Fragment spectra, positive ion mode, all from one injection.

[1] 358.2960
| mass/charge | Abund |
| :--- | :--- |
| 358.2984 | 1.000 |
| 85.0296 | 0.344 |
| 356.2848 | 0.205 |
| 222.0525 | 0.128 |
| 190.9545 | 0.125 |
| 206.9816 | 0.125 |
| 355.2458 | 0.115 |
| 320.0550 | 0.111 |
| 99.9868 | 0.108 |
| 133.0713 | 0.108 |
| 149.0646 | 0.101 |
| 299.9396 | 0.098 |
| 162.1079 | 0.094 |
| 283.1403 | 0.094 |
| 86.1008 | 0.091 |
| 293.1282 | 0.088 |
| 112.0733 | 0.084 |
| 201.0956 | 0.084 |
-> Ion formula probably C20H40NO4+. RT = 306 s

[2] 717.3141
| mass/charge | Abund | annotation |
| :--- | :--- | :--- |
| 299.1397 | 1.000 | C17H19N2O3+ |
| 431.1839 | 0.242 |  |
| 300.1473 | 0.224 | C14H22NO6+ |
| 585.2703 | 0.141 |  |
| 299.1057 | 0.086 |  |
| 432.1821 | 0.083 | C26H26NO5+ |
| 586.2782 | 0.073 |  |
| 255.1138 | 0.048 | C15H15N2O2+ |
| 257.1327 | 0.045 | C20H17+ |
| 417.2427 | 0.043 |  |
| 373.8360 | 0.039 |  |
| 660.0139 | 0.038 |  |
| 672.0035 | 0.038 |  |
| 216.0979 | 0.037 |  |
| 301.1296 | 0.037 |  |
| 562.7161 | 0.035 |  |
| 711.1339 | 0.035 |  |
| 172.9483 | 0.034 |  |
-> C38H45N4O10+; most likely C38H44N4O10 as [M+H]+. No structure assigned. A better scan would help confirm this. RT = 300 s.
Candidates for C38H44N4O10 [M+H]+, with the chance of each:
  C=CC1=C(C)C(=Cc2[nH]c(Cc3[nH]c(C=C4NC(=O)C(C)=C4C=C)c(C)c3CCC(=O)O)c(CCC(=O)OC3OCC(O)C(O)C3O)c2C)NC1=O, p=0.25
  C=CC1=C(C)C(=Cc2c(C)c(CCC(=O)O)c(CC3=C(CCC(=O)O)C4(C)CC=C5C(=CC4=N3)NC(=O)C5C)n2C2OC(CO)C(O)C2O)NC1=O (in silico), p=0.03
  something else, p=0.72

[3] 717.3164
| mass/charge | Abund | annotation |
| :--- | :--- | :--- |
| 299.1407 | 1.000 | C17H19N2O3+ |
| 431.1842 | 0.273 |  |
| 300.1445 | 0.272 |  |
| 586.2690 | 0.109 |  |
| 585.2639 | 0.070 | C34H37N2O7+ |
| 432.1843 | 0.058 | C26H26NO5+ |
| 271.1481 | 0.051 | C21H19+ |
| 225.0993 | 0.050 |  |
| 257.1304 | 0.049 | C15H17N2O2+ |
| 241.1316 | 0.041 | C10H17N4O3+ |
| 431.1237 | 0.037 |  |
| 304.0458 | 0.035 |  |
| 292.3605 | 0.034 |  |
| 711.4172 | 0.034 |  |
| 667.6616 | 0.031 |  |
| 236.9138 | 0.029 |  |
| 291.0081 | 0.029 |  |
| 167.1199 | 0.028 |  |
-> Ion formula probably C38H45N4O10+. A better scan would help confirm this. RT = 305 s.
Candidates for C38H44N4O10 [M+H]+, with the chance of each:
  C=CC1=C(C)C(=Cc2[nH]c(Cc3[nH]c(C=C4NC(=O)C(C)=C4C=C)c(C)c3CCC(=O)O)c(CCC(=O)OC3OCC(O)C(O)C3O)c2C)NC1=O, p=0.25
  something else, p=0.75

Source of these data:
Source: Homo sapiens
Mass spectrometer: impact
Study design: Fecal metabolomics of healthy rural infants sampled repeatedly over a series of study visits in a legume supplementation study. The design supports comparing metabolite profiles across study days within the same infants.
Time: day 2
Material: feces
Extract: ethanol-water (9:1)
Clinical group: healthy
Method: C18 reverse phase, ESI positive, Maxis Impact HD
Dataset: Malawi Legume Study
MassIVE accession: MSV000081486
